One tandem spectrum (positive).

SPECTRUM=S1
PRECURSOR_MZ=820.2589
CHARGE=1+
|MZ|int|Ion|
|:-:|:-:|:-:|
|123.0443|77|C7H7O2+|
|131.0493|135|C9H7O+|
|147.0442|999|C9H7O2+|
|149.0594|74|C9H9O2+|
|163.0391|357|C9H7O3+|
|165.0551|81|C9H9O3+|
|189.0548|65|C11H9O3+|
|231.0653|77|C13H11O4+|
|257.0812|478|C15H13O4+|
|259.0610|176|C14H11O5+|
|273.0764|199|C15H13O5+|
|285.0763|169|C16H13O5+|
|301.0715|122|C16H13O6+|
|361.0703|209|C21H13O6+|
|387.0875|72|C23H15O6+|
|403.0830|100|C23H15O7+|
|405.0965|129|C23H17O7+|
|667.1807|104|C37H31O12+|
Call: Likely formula C45H38O14 ([M+NH4]+, ion C45H42NO14+). This scan alone may not settle the call. RT = 312 s

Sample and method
Organism or sample type: Psychotria insularum
Acquired on: Q Exactive
Preparation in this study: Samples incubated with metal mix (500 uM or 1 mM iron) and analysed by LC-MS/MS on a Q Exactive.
Material: leaf extract
Dose: 1 mM
Treatment: metal mix with iron, 1 mM
Project: 10142020 Fe binding compounds
